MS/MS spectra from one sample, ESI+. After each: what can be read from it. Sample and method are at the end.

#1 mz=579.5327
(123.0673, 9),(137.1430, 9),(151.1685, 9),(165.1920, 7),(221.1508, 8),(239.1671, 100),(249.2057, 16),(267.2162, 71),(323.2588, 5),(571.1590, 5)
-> Ion formula C37H71O4+; adduct and structure open. This scan alone may not settle the call. Eluted at 71.4 min.

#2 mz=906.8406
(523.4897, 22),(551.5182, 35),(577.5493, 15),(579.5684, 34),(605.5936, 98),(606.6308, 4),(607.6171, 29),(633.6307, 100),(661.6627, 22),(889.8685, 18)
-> Tentative composition C57H112NO6+. This scan alone may not settle the call. Eluted at 71.5 min.

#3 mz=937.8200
(599.5475, 21),(605.7139, 6),(625.5862, 37) C41H78NaO2+,(627.5955, 44),(633.7158, 10),(653.6100, 43) C41H81O5+,(655.6414, 100) C45H83O2+,(677.5978, 7),(681.6387, 25) C43H85O5+,(683.7307, 7)
-> Ion C59H110NaO6+, likely [M+Na]+ of C59H110O6; structure open. Likely class: Glycerolipids. This scan alone may not settle the call. Estimated probability 0.83. Eluted at 71.5 min.

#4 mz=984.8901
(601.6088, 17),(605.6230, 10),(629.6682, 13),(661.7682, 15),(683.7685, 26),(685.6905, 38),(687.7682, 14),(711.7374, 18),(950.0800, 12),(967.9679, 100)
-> Tentative composition C63H118NO6+. Eluted at 71.6 min.

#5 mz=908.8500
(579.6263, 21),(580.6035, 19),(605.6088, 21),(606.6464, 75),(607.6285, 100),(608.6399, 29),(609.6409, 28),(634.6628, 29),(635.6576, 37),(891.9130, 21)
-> Tentative composition C57H112NO6+. What was isolated is the M+2 isotope of that ion. Estimated probability 0.54. Eluted at 71.6 min.

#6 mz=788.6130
(184.0248, 100) C7H6NO5+,(185.0654, 4),(603.5891, 21),(647.9526, 2),(729.5082, 3),(745.5529, 3),(770.5146, 5),(771.6340, 4)
-> Probably PC 36:1, C44H86NO8P, as [M+H]+. Estimated probability 0.71. Eluted at 71.7 min.

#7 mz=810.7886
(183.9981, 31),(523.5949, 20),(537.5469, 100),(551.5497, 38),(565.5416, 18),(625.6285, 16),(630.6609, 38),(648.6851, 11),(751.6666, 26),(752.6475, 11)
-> Tentative composition C51H104NO5+. Eluted at 71.8 min.

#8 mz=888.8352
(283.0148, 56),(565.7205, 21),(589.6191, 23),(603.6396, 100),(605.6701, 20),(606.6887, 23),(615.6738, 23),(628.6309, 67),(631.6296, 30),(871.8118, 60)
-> Tentative composition C57H110NO5+. This scan alone may not settle the call. Eluted at 71.9 min.

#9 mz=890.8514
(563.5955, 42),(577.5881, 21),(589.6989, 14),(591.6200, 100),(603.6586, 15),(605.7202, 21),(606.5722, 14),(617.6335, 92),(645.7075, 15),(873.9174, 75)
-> Tentative composition C57H112NO5+. This scan alone may not settle the call. Eluted at 71.9 min.

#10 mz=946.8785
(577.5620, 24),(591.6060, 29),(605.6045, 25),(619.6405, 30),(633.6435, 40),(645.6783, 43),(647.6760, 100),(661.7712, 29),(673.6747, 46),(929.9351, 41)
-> Tentative composition C60H116NO6+. Eluted at 72.0 min.

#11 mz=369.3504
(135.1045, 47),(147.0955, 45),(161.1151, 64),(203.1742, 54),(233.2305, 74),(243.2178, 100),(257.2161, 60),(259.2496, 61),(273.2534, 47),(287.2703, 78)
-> Ion formula C27H45+; adduct and structure open. This scan alone may not settle the call. Much of the strong signal is not assigned to this ion. Eluted at 72.1 min.

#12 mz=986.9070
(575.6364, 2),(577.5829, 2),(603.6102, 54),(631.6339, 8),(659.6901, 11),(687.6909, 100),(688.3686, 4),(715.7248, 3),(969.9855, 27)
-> Tentative composition C63H120NO6+. Estimated probability 0.74. Eluted at 72.1 min.

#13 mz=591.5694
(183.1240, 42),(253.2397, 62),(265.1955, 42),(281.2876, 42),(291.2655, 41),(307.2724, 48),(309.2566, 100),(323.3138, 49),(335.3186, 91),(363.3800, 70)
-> Tentative composition C39H75O3+. Much of the strong signal is not assigned to this ion. Eluted at 72.1 min.

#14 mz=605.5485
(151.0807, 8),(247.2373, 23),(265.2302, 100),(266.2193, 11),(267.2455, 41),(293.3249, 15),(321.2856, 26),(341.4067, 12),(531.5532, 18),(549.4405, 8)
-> Tentative composition C39H73O4+. Much of the strong signal is not assigned to this ion. Eluted at 72.2 min.

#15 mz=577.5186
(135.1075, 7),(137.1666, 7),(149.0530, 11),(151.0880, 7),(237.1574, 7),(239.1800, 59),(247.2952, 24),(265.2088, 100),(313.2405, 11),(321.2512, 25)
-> Ion formula C37H69O4+; adduct and structure open. This scan alone may not settle the call. Eluted at 72.2 min.

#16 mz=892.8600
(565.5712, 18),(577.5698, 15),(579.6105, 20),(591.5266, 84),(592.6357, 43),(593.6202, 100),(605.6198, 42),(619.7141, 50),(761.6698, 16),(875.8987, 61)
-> Tentative composition C57H112NO5+. What was isolated is the M+2 isotope of that ion. Estimated probability 0.52. Eluted at 72.2 min.

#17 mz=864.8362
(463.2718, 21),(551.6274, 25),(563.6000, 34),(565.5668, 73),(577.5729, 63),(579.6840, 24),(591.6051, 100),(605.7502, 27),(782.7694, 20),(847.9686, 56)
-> Tentative composition C55H110NO5+. Eluted at 72.2 min.

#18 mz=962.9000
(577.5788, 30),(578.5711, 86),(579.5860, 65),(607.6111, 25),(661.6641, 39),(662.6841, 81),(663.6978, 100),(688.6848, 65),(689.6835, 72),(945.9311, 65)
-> Tentative composition C61H118NO6+. What was isolated is the M+2 isotope of that ion. Eluted at 72.4 min.

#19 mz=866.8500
(551.5676, 9),(565.5663, 100),(566.5673, 2),(579.6075, 86) C39H79O2+,(592.7860, 2),(593.6115, 60),(607.5970, 5)
-> Tentative composition C55H112NO5+. Estimated probability 0.75. Eluted at 72.4 min.

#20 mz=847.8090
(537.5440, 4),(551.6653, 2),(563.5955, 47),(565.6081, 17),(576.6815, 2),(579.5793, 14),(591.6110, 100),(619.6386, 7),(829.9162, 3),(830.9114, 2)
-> Tentative composition C55H107O5+. This scan alone may not settle the call. Eluted at 72.5 min.

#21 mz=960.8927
(577.5991, 57),(603.6404, 19) C42H83O+,(605.6298, 22),(631.6447, 8),(633.6850, 13),(659.7048, 24) C46H91O+,(661.7065, 100),(687.7357, 51) C48H95O+,(689.7193, 9) C47H93O2+,(943.9889, 27)
-> Tentative composition C61H118NO6+. Likely class: Glycerolipids. Estimated probability 0.88. Eluted at 72.6 min.

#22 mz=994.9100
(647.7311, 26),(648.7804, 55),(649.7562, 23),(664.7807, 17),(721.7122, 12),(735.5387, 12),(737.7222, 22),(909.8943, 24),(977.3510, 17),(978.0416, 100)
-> Tentative composition C65H120NO5+. This ion alone may not settle the call. Eluted at 72.6 min.

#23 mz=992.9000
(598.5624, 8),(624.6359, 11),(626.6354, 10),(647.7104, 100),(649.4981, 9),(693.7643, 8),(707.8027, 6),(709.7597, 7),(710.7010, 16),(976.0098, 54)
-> Tentative composition C65H118NO5+. This scan alone may not settle the call. Eluted at 72.7 min.

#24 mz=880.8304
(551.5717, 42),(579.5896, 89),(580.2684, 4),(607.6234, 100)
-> Tentative composition C55H110NO6+. This scan alone may not settle the call. Eluted at 72.8 min.

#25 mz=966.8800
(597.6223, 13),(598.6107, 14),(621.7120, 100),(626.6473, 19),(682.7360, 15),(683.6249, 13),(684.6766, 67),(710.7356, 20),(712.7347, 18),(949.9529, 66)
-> Tentative composition C61H117NNaO5+. This ion alone may not settle the call. Eluted at 72.9 min.

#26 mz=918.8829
(580.7818, 10),(603.7026, 12),(605.6517, 24),(618.6668, 22),(619.6447, 36),(633.6885, 38) C44H89O+,(636.5368, 14),(662.7042, 12),(782.7908, 100) C54H102O2+•,(900.9938, 49)
-> Tentative composition C59H116NO5+. Estimated probability 0.80. Eluted at 73.0 min.

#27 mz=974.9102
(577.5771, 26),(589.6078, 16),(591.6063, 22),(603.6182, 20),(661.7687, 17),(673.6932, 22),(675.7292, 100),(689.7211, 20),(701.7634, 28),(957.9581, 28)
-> Tentative composition C62H120NO6+. Eluted at 73.1 min.

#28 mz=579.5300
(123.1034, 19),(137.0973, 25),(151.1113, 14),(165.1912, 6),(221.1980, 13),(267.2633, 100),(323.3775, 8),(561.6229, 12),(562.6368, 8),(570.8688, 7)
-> Ion formula C37H71O4+; adduct and structure open. This scan alone may not settle the call. Eluted at 73.1 min.

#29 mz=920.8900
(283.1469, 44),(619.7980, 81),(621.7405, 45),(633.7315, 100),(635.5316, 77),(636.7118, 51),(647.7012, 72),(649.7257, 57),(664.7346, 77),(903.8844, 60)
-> Tentative composition C59H116NO5+. What was isolated is the M+2 isotope of that ion. Eluted at 73.2 min.

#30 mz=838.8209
(236.1204, 5),(537.5437, 10),(551.5855, 23),(565.5885, 100) C38H77O2+,(579.6734, 9),(593.6877, 9),(653.6065, 39) C41H81O5+,(779.7151, 6),(780.7309, 11),(821.7492, 9)
-> Tentative composition C53H108NO5+. Eluted at 73.2 min.

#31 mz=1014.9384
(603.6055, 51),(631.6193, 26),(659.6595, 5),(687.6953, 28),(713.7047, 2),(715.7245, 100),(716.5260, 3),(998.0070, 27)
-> Tentative composition C65H124NO6+. This scan alone may not settle the call. Eluted at 73.2 min.

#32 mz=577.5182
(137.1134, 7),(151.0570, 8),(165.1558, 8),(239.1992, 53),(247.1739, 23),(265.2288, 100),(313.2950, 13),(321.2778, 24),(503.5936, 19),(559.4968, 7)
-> Tentative composition C37H69O4+. Eluted at 73.2 min.

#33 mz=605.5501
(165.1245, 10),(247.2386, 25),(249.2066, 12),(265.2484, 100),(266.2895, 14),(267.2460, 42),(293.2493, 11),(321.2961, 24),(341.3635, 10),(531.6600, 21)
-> Tentative composition C39H73O4+. Much of the strong signal is not assigned to this ion. Eluted at 73.3 min.

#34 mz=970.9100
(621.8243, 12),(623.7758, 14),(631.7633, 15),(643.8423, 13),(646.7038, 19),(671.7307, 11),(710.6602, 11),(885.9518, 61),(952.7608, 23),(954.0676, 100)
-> Tentative composition C63H120NO5+. This scan alone may not settle the call. Eluted at 73.3 min.

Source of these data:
Organism or sample type: Homo sapiens
Acquired on: LTQ Orbitrap Velos
Preparation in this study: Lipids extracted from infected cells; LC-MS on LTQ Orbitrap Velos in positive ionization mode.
Treatment: mock infection
Material: cells
Dose: MOI 5
Method: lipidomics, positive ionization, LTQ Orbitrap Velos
Time: 60 h post-infection
Strain: 2B4
Title: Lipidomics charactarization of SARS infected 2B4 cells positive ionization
